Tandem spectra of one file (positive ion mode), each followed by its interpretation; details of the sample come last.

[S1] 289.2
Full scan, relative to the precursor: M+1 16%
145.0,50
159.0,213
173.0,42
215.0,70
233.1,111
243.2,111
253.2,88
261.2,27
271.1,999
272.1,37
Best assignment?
Ion formula probably C18H25O3+. The call may need more than this one scan. Eluted at 74.6 min. CE 35.

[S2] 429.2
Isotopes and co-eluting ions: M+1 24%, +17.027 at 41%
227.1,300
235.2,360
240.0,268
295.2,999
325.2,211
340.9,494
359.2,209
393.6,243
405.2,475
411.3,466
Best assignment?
Ion formula probably C22H37O8+. The call may need more than this one scan. Eluted at 76.5 min. CE 35.

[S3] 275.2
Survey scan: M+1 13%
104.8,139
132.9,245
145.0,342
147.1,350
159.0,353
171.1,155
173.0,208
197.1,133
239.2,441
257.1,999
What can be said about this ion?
Ion formula probably C18H27O2+. The call may need more than this one scan. Eluted at 75.4 min. CE 35.

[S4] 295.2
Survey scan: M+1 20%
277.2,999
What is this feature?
Ion formula probably C18H31O3+. The call may need more than this one scan. Eluted at 77.8 min. CE 35.

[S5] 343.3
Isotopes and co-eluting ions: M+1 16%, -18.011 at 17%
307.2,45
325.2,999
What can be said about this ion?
Ion formula probably C20H39O2S+. The call may need more than this one scan. Eluted at 77.0 min. CE 35.

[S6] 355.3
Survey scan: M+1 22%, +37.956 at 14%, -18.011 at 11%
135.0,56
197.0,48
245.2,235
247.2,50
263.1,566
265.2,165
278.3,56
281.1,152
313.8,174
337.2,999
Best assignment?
Ion formula probably C21H39O4+. The call may need more than this one scan. Eluted at 77.6 min. CE 35.

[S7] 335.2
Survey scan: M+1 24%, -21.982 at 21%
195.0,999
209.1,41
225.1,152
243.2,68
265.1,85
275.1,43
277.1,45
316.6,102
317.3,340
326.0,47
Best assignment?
Ion formula probably C20H31O4+. The call may need more than this one scan. Eluted at 77.4 min. CE 35.

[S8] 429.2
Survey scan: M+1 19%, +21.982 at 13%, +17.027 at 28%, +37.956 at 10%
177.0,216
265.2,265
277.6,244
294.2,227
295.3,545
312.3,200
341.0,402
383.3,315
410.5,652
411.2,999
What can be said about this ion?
Ion formula probably C22H37O8+. The call may need more than this one scan. Eluted at 76.6 min. CE 35.

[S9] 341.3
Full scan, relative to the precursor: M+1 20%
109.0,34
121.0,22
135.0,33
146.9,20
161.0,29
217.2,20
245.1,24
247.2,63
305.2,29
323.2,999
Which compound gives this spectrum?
Ion formula probably C23H33O2+. The call may need more than this one scan. Eluted at 76.6 min. CE 35.

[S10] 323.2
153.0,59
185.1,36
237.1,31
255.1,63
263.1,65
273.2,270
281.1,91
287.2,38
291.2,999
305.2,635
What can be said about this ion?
Ion formula probably C19H31O4+. The call may need more than this one scan. Eluted at 77.3 min. CE 35.

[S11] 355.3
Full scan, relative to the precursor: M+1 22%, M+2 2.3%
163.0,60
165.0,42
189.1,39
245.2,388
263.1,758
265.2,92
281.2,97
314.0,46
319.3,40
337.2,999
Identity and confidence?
Ion formula probably C21H39O4+. The call may need more than this one scan. Eluted at 76.0 min. CE 35.

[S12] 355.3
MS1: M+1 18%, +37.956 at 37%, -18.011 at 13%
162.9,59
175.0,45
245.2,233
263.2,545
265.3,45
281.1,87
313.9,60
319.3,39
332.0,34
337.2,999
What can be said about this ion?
Ion formula probably C21H39O4+. The call may need more than this one scan. Eluted at 76.0 min. CE 35.

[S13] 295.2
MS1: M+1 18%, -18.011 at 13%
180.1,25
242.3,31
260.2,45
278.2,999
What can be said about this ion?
Ion formula probably C18H31O3+. The call may need more than this one scan. Eluted at 75.8 min. CE 35.

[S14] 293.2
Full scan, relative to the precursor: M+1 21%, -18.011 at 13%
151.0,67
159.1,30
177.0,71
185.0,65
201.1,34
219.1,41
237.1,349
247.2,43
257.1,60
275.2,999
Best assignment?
Ion formula probably C18H29O3+. The call may need more than this one scan. Eluted at 74.5 min. CE 35.

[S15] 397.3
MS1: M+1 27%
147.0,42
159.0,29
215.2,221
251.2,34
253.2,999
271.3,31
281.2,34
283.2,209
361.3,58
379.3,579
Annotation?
Ion formula probably C27H41O2+. The call may need more than this one scan. Eluted at 77.0 min. CE 35.

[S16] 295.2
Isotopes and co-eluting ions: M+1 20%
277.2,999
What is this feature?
Ion formula probably C18H31O3+. The call may need more than this one scan. Eluted at 77.8 min. CE 35.

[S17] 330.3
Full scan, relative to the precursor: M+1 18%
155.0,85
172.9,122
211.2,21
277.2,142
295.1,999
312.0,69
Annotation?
Ion formula probably C18H36NO4+. The call may need more than this one scan. Eluted at 77.4 min. CE 35.

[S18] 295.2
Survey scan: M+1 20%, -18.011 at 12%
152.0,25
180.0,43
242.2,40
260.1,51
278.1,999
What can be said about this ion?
Ion formula probably C18H31O3+. The call may need more than this one scan. Eluted at 75.7 min. CE 35.

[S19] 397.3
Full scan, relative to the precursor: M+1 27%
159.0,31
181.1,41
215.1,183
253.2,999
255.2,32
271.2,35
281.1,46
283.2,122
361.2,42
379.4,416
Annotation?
Ion formula probably C27H41O2+. The call may need more than this one scan. Eluted at 76.9 min. CE 35.

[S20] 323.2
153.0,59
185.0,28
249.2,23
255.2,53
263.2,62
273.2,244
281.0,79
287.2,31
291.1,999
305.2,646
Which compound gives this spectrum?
Ion formula probably C19H31O4+. The call may need more than this one scan. Eluted at 77.5 min. CE 35.

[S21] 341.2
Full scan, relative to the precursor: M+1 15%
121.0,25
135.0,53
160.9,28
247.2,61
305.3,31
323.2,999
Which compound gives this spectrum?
Ion formula probably C23H33O2+. The call may need more than this one scan. Eluted at 75.4 min. CE 35.

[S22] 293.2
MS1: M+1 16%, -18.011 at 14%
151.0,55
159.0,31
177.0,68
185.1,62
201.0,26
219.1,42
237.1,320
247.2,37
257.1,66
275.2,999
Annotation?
Ion formula probably C18H29O3+. The call may need more than this one scan. Eluted at 74.3 min. CE 35.

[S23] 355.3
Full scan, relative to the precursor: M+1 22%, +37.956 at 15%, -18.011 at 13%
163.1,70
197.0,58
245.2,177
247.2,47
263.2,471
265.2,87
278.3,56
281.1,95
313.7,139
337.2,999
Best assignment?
Ion formula probably C21H39O4+. The call may need more than this one scan. Eluted at 77.6 min. CE 35.

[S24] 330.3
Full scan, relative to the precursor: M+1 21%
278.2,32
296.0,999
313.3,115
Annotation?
Ion formula probably C18H36NO4+. The call may need more than this one scan. Eluted at 75.8 min. CE 35.

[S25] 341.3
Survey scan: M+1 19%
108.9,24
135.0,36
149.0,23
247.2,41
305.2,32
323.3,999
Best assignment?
Ion formula probably C23H33O2+. The call may need more than this one scan. Eluted at 74.6 min. CE 35.

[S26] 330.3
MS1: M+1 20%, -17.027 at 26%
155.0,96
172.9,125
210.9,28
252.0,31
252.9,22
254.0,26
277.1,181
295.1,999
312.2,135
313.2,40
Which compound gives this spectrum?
Ion formula probably C18H36NO4+. The call may need more than this one scan. Eluted at 77.3 min. CE 35.

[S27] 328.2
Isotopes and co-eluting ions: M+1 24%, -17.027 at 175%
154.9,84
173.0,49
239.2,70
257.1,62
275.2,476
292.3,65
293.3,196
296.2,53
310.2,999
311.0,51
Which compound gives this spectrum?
Ion formula probably C18H34NO4+. The call may need more than this one scan. Eluted at 75.3 min. CE 35.

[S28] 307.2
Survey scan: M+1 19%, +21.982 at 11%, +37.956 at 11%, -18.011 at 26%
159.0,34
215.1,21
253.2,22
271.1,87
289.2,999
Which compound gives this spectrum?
Ion formula probably C18H27O4+. The call may need more than this one scan. Eluted at 74.3 min. CE 35.

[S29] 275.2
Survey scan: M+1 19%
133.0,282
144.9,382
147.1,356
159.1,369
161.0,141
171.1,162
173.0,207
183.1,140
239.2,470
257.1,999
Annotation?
Ion formula probably C18H27O2+. The call may need more than this one scan. Eluted at 75.6 min. CE 35.

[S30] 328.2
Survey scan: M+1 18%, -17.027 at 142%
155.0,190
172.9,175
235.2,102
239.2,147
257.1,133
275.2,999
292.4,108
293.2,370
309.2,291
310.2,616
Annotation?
Ion formula probably C18H34NO4+. The call may need more than this one scan. Eluted at 75.5 min. CE 35.

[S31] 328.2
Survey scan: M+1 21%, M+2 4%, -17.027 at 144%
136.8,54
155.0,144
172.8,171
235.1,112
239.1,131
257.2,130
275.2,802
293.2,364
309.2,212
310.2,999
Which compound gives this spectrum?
Ion formula probably C18H34NO4+. The call may need more than this one scan. Eluted at 75.4 min. CE 35.

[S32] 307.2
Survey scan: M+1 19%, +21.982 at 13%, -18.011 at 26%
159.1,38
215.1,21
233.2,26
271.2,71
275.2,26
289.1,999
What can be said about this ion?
Ion formula probably C18H27O4+. The call may need more than this one scan. Eluted at 74.3 min. CE 35.

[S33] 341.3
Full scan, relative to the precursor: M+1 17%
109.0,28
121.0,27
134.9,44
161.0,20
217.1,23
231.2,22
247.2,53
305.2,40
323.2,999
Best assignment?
Ion formula probably C23H33O2+. The call may need more than this one scan. Eluted at 76.7 min. CE 35.

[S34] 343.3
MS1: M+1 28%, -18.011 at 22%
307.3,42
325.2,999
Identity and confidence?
Ion formula probably C20H39O2S+. The call may need more than this one scan. Eluted at 75.2 min. CE 35.

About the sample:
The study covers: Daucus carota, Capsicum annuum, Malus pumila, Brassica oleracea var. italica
MS platform: LTQ-FT (Thermo Fisher Scientific)
Sample metadata: tissue: fruit; isolate: KDRI2022_SE62_KP006; organism: Solanum melongena
Project: LC-MS analysis of 15 vegetables and fruits
